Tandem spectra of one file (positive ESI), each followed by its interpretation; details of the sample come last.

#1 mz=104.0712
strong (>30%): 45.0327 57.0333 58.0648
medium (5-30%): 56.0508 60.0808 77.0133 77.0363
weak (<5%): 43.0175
[M+H]+ of C4H9NO2; probably 3-aminoisobutanoic acid, CC(CN)C(=O)O or a near isomer. Likely class: Carboxylic acids and derivatives. (p = 0.78). RT = 1618 s.
Peak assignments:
60.0808 = C3H10N+ (CO2 lost)
58.0648 = C3H8N+ (CH2O2 lost)
57.0333 = C3H5O+ (CH5NO lost)
45.0327 = C2H5O+ (C2H5NO lost)
43.0175 = C2H3O+ (C2H7NO lost)
Candidates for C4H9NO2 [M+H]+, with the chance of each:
0.45 3-aminoisobutanoic acid, CC(CN)C(=O)O
0.55 something else

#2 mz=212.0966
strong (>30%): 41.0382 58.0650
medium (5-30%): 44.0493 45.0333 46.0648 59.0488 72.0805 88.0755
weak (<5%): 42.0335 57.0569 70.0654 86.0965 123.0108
[M]+ of C7H18NO4S, probably C[N+](C)(CCO)CCCS(=O)(=O)[O-]. (p = 0.81). RT = 1621 s.
Peak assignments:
123.0108 = C3H7O3S+ (C4H11NO lost)
88.0755 = C4H10NO+ (C3H8O3S lost)
72.0805 = C4H10N+ (C3H8O4S lost)
70.0654 = C4H8N+ (C3H10O4S lost)
59.0488 = C3H7O+ (C4H11NO3S lost)
58.0650 = C3H8N+ dimethyliminium
46.0648 = C2H8N+ (C5H10O4S lost)
45.0333 = C2H5O+ (C5H13NO3S lost)
44.0493 = C2H6N+ (C5H12O4S lost)
42.0335 = C2H4N+ (C5H14O4S lost)
41.0382 = C3H5+ (C4H13NO4S lost)
Candidates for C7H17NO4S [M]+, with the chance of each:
0.81 C[N+](C)(CCO)CCCS(=O)(=O)[O-]
0.19 something else

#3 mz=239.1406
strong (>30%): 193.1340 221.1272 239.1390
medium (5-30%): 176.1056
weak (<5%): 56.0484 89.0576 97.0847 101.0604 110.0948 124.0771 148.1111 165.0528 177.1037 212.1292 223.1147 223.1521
Ion formula C12H19N2O3+; adduct and structure open. Likely class: Carboxylic acids and derivatives. This scan alone may not settle the call. (p = 0.96). RT = 1646 s.
Peak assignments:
239.1390 = C12H19N2O3+ precursor
193.1340 = C11H17N2O+ (CH2O2 lost)
148.1111 = C10H14N+ (C2H5NO3 lost)
101.0604 = C5H9O2+ (C7H10N2O lost)
56.0484 = C3H6N+ (C9H13NO3 lost)

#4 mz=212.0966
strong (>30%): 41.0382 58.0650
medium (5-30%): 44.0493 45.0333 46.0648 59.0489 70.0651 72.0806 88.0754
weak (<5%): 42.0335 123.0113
[M]+ of C7H18NO4S, probably C[N+](C)(CCO)CCCS(=O)(=O)[O-]. Likely class: Organic sulfonic acids and derivatives. (p = 0.81). RT = 1589 s.
Peak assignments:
88.0754 = C4H10NO+ (C3H8O3S lost)
72.0806 = C4H10N+ (C3H8O4S lost)
70.0651 = C4H8N+ (C3H10O4S lost)
59.0489 = C3H7O+ (C4H11NO3S lost)
58.0650 = C3H8N+ dimethyliminium
46.0648 = C2H8N+ (C5H10O4S lost)
45.0333 = C2H5O+ (C5H13NO3S lost)
44.0493 = C2H6N+ (C5H12O4S lost)
42.0335 = C2H4N+ (C5H14O4S lost)
41.0382 = C3H5+ (C4H13NO4S lost)
Candidates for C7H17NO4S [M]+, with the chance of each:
0.81 C[N+](C)(CCO)CCCS(=O)(=O)[O-]
0.19 something else

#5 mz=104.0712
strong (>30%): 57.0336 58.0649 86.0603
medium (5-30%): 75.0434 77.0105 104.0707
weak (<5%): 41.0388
Tentatively 3-aminoisobutanoic acid, CC(CN)C(=O)O or a related isomer (C4H9NO2, [M+H]+). (p = 0.69). RT = 1648 s.
Peak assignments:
104.0707 = C4H10NO2+ precursor
86.0603 = C4H8NO+ (H2O lost)
75.0434 = C3H7O2+ (CH3N lost)
58.0649 = C3H8N+ (CH2O2 lost)
57.0336 = C3H5O+ (CH5NO lost)
Candidates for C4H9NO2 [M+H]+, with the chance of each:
0.40 3-aminoisobutanoic acid, CC(CN)C(=O)O
0.60 something else

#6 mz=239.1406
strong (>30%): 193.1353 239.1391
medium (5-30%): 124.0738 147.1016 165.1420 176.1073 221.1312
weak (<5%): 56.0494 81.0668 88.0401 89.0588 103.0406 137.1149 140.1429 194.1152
Ion formula C12H19N2O3+; adduct and structure open. This scan alone may not settle the call. RT = 1612 s

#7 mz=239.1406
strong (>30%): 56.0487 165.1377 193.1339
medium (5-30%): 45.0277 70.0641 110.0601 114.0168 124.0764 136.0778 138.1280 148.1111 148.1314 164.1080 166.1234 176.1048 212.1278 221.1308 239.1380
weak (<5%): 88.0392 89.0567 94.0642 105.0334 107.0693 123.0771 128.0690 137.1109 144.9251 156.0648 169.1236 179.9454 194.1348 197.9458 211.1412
Ion formula C12H19N2O3+; adduct and structure open. This scan alone may not settle the call. (p = 0.96). RT = 1643 s.
Peak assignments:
239.1380 = C12H19N2O3+ precursor
212.1278 = C11H18NO3+ (HCN lost)
193.1339 = C11H17N2O+ (CH2O2 lost)
166.1234 = C10H16NO+ (C2H3NO2 lost)
165.1377 = C10H17N2+ (C2H2O3 lost)
148.1111 = C10H14N+ (C2H5NO3 lost)
138.1280 = C9H16N+ (C3H3NO3 lost)
124.0764 = C7H10NO+ (C5H9NO2 lost)
123.0771 = C3H11N2O3+ (C9H8 lost)
110.0601 = C6H8NO+ (C6H11NO2 lost)
94.0642 = C6H8N+ (C6H11NO3 lost)
88.0392 = C3H6NO2+ (C9H13NO lost)
70.0641 = C4H8N+ (C8H11NO3 lost)
56.0487 = C3H6N+ (C9H13NO3 lost)
Candidates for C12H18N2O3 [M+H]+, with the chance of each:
0.04 O=C(O)C1C2CNCC(C2)C2CCCC(=O)N21
0.04 2-amino-6-(2-formyl-5-methylpyrrol-1-yl)hexanoic acid, Cc1ccc(C=O)n1CCCCC(N)C(=O)O (in silico)
0.03 O=C(O)C1CC2(CN1)CC1(CCCC1)NC2=O
0.89 something else

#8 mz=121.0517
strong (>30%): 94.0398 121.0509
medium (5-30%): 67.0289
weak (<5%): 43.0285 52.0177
[M+H]+ of C5H4N4, probably Purine, c1ncc2nc[nH]c2n1. (p = 0.86). RT = 1626 s.
Peak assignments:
121.0509 = C5H5N4+ precursor
94.0398 = C4H4N3+ (HCN lost)
67.0289 = C3H3N2+ (C2H2N2 lost)
52.0177 = C3H2N+ (C2H3N3 lost)
Candidates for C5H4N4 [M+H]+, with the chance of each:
0.86 Purine, c1ncc2nc[nH]c2n1
0.14 something else

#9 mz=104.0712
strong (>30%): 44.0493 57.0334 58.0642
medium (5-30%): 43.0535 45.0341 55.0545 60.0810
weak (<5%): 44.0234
[M+H]+ of C4H9NO2; probably 3-aminoisobutanoic acid, CC(CN)C(=O)O or a near isomer. Likely class: Carboxylic acids and derivatives. (p = 0.78). RT = 1583 s.
Peak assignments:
60.0810 = C3H10N+ (CO2 lost)
58.0642 = C3H8N+ (CH2O2 lost)
57.0334 = C3H5O+ (CH5NO lost)
45.0341 = C2H5O+ (C2H5NO lost)
44.0493 = C2H6N+ (C2H4O2 lost)
43.0535 = C3H7+ (CH3NO2 lost)
Candidates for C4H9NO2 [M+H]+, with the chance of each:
0.45 3-aminoisobutanoic acid, CC(CN)C(=O)O
0.55 something else

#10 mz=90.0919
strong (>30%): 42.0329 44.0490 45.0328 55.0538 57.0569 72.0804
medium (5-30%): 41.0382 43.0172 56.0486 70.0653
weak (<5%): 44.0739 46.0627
[M+H]+ of C4H11NO; best candidate, uncertain: Dimethylethanolamine, CN(C)CCO. (p = 0.56). RT = 1660 s.
Peak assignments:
72.0804 = C4H10N+ (H2O lost)
56.0486 = C3H6N+ (CH6O lost)
55.0538 = C4H7+ (H2O + NH3 lost)
45.0328 = C2H5O+ (C2H7N lost)
44.0490 = C2H6N+ (C2H6O lost)
43.0172 = C2H3O+ (C2H9N lost)
42.0329 = C2H4N+ (C2H8O lost)
41.0382 = C3H5+ (CH7NO lost)
Candidates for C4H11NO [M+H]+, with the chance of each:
0.56 Dimethylethanolamine, CN(C)CCO
0.15 3-aminobutan-2-ol, CC(N)C(C)O
0.29 something else

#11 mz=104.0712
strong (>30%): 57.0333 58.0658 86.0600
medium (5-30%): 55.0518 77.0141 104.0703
[M+H]+ of C4H9NO2; probably 3-aminoisobutanoic acid, CC(CN)C(=O)O or a near isomer. (p = 0.77). RT = 1617 s.
Peak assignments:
104.0703 = C4H10NO2+ precursor
86.0600 = C4H8NO+ (H2O lost)
58.0658 = C3H8N+ (CH2O2 lost)
57.0333 = C3H5O+ (CH5NO lost)
Candidates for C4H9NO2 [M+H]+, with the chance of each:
0.39 3-aminoisobutanoic acid, CC(CN)C(=O)O
0.61 something else

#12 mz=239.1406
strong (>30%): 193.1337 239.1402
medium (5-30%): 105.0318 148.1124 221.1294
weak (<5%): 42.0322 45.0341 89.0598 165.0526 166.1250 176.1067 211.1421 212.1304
Ion formula C12H19N2O3+; adduct and structure open. This scan alone may not settle the call. (p = 0.96). RT = 1643 s.
Peak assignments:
239.1402 = C12H19N2O3+ precursor
193.1337 = C11H17N2O+ (CH2O2 lost)
148.1124 = C10H14N+ (C2H5NO3 lost)
45.0341 = C2H5O+ (C10H14N2O2 lost)
Candidates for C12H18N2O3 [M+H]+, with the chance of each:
0.04 O=C(O)C1C2CNCC(C2)C2CCCC(=O)N21
0.04 2-amino-6-(2-formyl-5-methylpyrrol-1-yl)hexanoic acid, Cc1ccc(C=O)n1CCCCC(N)C(=O)O (in silico)
0.03 O=C(O)C1CC2(CN1)CC1(CCCC1)NC2=O
0.89 something else

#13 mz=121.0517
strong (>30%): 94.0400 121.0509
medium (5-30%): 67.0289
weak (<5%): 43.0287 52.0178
[M+H]+ of C5H4N4, probably Purine, c1ncc2nc[nH]c2n1. (p = 0.86). RT = 1594 s.
Peak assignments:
121.0509 = C5H5N4+ precursor
94.0400 = C4H4N3+ (HCN lost)
67.0289 = C3H3N2+ (C2H2N2 lost)
52.0178 = C3H2N+ (C2H3N3 lost)
Candidates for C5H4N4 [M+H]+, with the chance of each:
0.86 Purine, c1ncc2nc[nH]c2n1
0.14 something else

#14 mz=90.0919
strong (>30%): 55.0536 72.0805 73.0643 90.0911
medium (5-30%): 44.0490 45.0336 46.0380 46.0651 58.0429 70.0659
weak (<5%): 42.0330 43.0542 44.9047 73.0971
[M+H]+ of C4H11NO; best candidate, uncertain: Dimethylethanolamine, CN(C)CCO. (p = 0.55). RT = 1659 s.
Peak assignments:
90.0911 = C4H12NO+ precursor
73.0643 = C4H9O+ (NH3 lost)
72.0805 = C4H10N+ (H2O lost)
55.0536 = C4H7+ (H2O + NH3 lost)
46.0651 = C2H8N+ (C2H4O lost)
45.0336 = C2H5O+ (C2H7N lost)
44.0490 = C2H6N+ (C2H6O lost)
43.0542 = C3H7+ (CH5NO lost)
42.0330 = C2H4N+ (C2H8O lost)
Candidates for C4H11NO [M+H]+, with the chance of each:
0.55 Dimethylethanolamine, CN(C)CCO
0.15 3-aminobutan-2-ol, CC(N)C(C)O
0.30 something else

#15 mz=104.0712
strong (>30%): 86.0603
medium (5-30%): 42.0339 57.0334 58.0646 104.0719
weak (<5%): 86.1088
Tentatively 3-aminoisobutanoic acid, CC(CN)C(=O)O or a related isomer (C4H9NO2, [M+H]+). (p = 0.70). RT = 1584 s.
Peak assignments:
86.0603 = C4H8NO+ (H2O lost)
58.0646 = C3H8N+ (CH2O2 lost)
57.0334 = C3H5O+ (CH5NO lost)
42.0339 = C2H4N+ (C2H6O2 lost)
Candidates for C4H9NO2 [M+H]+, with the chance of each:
0.40 3-aminoisobutanoic acid, CC(CN)C(=O)O
0.60 something else

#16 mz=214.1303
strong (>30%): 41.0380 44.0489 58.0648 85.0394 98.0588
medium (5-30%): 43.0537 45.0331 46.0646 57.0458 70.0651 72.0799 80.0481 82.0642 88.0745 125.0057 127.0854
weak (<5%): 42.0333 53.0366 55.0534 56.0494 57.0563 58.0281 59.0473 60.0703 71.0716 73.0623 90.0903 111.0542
Likely formula C8H15N5O2 ([M+H]+, ion C8H16N5O2+). Likely class: Carboxylic acids and derivatives. This scan alone may not settle the call. (p = 0.88). RT = 1616 s.
Peak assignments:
85.0394 = C3H5N2O+ (C5H11N3O lost)
82.0642 = C5H8N+ (C3H8N4O2 lost)
72.0799 = C4H10N+ (C4H6N4O2 lost)
70.0651 = C4H8N+ (C4H8N4O2 lost)
58.0648 = C3H8N+ (C5H8N4O2 lost)
55.0534 = C4H7+ (C4H9N5O2 lost)
46.0646 = C2H8N+ (C6H8N4O2 lost)
45.0331 = C2H5O+ (C6H11N5O lost)
44.0489 = C2H6N+ (C6H10N4O2 lost)
43.0537 = C3H7+ (C5H9N5O2 lost)
42.0333 = C2H4N+ (C6H12N4O2 lost)
41.0380 = C3H5+ (C5H11N5O2 lost)
Candidates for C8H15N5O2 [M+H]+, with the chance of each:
0.35 2-[3-[(2S)-3,6-dioxopiperazin-2-yl]propyl]guanidine, NC(N)=NCCCC1NC(=O)CNC1=O
0.03 CC1(C)C(=O)NC(=O)N1CCN=C(N)N
0.62 something else

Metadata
Source: Mus musculus
Instrument: Agilent 6545 series quadrupole
Time: day 14
Material: feces
Mouse group: C
Strain: C57BL/6
Dataset: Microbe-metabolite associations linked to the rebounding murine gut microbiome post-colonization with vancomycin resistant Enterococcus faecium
